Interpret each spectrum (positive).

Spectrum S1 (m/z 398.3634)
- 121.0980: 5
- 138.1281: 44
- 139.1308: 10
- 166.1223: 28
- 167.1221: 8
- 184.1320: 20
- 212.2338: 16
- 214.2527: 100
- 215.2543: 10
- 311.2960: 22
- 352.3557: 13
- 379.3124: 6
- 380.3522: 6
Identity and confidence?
Likely formula C24H47NO3 ([M+H]+, ion C24H48NO3+). Class: Fatty Acyls. (p = 0.80). Observed at 8.2 min.
Assigned peaks: 138.1281 C9H16N+ | 166.1223 C10H16NO+ | 184.1320 C10H18NO2+ | 214.2527 C14H32N+ | 352.3557 C23H46NO+ (loss of CH2O2) | 380.3522 C24H46NO2+ (loss of H2O)
Structure candidates for C24H47NO3 [M+H]+, most likely first: CCCCCCCCCCCCCCNC(=O)CCCCCCCCC(=O)O (in silico) 0.20 | not listed 0.80

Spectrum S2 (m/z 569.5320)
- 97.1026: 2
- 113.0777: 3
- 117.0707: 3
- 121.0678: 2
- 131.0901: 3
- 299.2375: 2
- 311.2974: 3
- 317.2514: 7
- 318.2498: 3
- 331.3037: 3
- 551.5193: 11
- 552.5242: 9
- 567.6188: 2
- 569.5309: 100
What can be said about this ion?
Best ion formula, uncertain: C39H69O2+. A better scan would help confirm this. Observed at 8.5 min.

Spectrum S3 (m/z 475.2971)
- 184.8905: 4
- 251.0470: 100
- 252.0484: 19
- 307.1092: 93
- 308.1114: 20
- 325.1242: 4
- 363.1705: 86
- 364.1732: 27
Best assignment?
Likely formula C28H43O4P ([M+H]+, ion C28H44O4P+). Class: Organic phosphoric acids and derivatives. (p = 0.90). Observed at 8.5 min.
Assigned peaks: 251.0470 C12H12O4P+ | 307.1092 C16H20O4P+ | 363.1705 C20H28O4P+
Structure candidates for C28H43O4P [M+H]+, most likely first: bis(2,4-ditert-butylphenyl) hydrogen phosphate, CC(C)(C)c1ccc(OP(=O)(O)Oc2ccc(C(C)(C)C)cc2C(C)(C)C)c(C(C)(C)C)c1 0.30 | bis(2,6-ditert-butylphenyl) hydrogen phosphate, CC(C)(C)c1cccc(C(C)(C)C)c1OP(=O)(O)Oc1c(C(C)(C)C)cccc1C(C)(C)C 0.07 | CC(C)(C)CC(C)(C)c1ccc(OP(=O)(O)Oc2ccc(C(C)(C)CC(C)(C)C)cc2)cc1 0.04 | bis(3,5-ditert-butylphenyl) hydrogen phosphate, CC(C)(C)c1cc(OP(=O)(O)Oc2cc(C(C)(C)C)cc(C(C)(C)C)c2)cc(C(C)(C)C)c1 0.03 | not listed 0.56

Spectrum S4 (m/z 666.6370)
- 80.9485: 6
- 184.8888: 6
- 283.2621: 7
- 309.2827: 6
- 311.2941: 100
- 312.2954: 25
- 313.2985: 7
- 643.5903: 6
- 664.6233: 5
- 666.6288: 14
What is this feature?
Best ion formula, uncertain: C42H84NO4+. (p = 0.64). Observed at 9.0 min.
Assigned peaks: 283.2621 C18H35O2+ | 311.2941 C20H39O2+
Structure candidates for C42H84NO4 [M]+, most likely first: dimethylbis[2-(octadecanoyloxy)ethyl]azanium, CCCCCCCCCCCCCCCCCC(=O)OCC[N+](C)(C)CCOC(=O)CCCCCCCCCCCCCCCCC 0.30 | not listed 0.70

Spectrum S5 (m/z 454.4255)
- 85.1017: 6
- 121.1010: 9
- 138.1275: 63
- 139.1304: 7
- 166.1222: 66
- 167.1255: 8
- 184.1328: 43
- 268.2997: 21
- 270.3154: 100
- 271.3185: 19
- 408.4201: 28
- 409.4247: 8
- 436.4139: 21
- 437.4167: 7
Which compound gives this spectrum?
Tentatively 10-(octadecylamino)-10-oxodecanoic acid, CCCCCCCCCCCCCCCCCCNC(=O)CCCCCCCCC(=O)O or a related isomer (C28H55NO3, [M+H]+). (p = 0.69). Observed at 9.3 min.
Assigned peaks: 85.1017 C6H13+ | 121.1010 C9H13+ | 138.1275 C9H16N+ | 166.1222 C10H16NO+ | 184.1328 C10H18NO2+ | 268.2997 C18H38N+ | 270.3154 C18H40N+ | 408.4201 C27H54NO+ (loss of CH2O2) | 436.4139 C28H54NO2+ (loss of H2O)
Structure candidates for C28H55NO3 [M+H]+, most likely first: 10-(octadecylamino)-10-oxodecanoic acid, CCCCCCCCCCCCCCCCCCNC(=O)CCCCCCCCC(=O)O 0.69 | not listed 0.31

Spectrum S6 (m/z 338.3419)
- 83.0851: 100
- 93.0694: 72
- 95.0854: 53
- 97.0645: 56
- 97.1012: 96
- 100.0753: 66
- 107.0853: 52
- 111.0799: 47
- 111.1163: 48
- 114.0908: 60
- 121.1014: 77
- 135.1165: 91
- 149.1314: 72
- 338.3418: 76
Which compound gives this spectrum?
Likely formula C22H43NO ([M+H]+, ion C22H44NO+). Class: Fatty Acyls. (p = 0.96). Observed at 9.3 min.
Assigned peaks: 83.0851 C6H11+ | 93.0694 C7H9+ | 95.0854 C7H11+ | 97.0645 C6H9O+ | 97.1012 C7H13+ | 100.0753 C5H10NO+ | 107.0853 C8H11+ | 111.0799 C7H11O+ | 111.1163 C8H15+ | 114.0908 C6H12NO+ | 121.1014 C9H13+ | 135.1165 C10H15+ | 149.1314 C11H17+ | 338.3418 C22H44NO+ precursor

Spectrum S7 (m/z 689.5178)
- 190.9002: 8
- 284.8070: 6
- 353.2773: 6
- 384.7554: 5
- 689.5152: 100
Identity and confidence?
Likely inorganic or metal-containing ion. (p = 0.65). Observed at 9.4 min.

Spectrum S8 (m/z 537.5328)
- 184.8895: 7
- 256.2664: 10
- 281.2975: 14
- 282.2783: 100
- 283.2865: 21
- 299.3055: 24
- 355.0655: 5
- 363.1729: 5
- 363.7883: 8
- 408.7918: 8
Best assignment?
Tentatively N-[2-(hexadecanoylamino)ethyl]hexadecanamide, CCCCCCCCCCCCCCCC(=O)NCCNC(=O)CCCCCCCCCCCCCCC or a related isomer (C34H68N2O2, [M+H]+). A better scan would help confirm this. (p = 0.58). Observed at 9.5 min.
Assigned peaks: 282.2783 C18H36NO+ | 299.3055 C18H39N2O+
Structure candidates for C34H68N2O2 [M+H]+, most likely first: N-[2-(hexadecanoylamino)ethyl]hexadecanamide, CCCCCCCCCCCCCCCC(=O)NCCNC(=O)CCCCCCCCCCCCCCC 0.58 | not listed 0.42

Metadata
Organism or sample type: Acinonyx jubatus
Mass spectrometer: maXis
Study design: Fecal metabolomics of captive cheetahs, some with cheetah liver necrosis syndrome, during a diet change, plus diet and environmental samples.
Time: day 13 of diet change
Material: feces
Health: healthy
Study: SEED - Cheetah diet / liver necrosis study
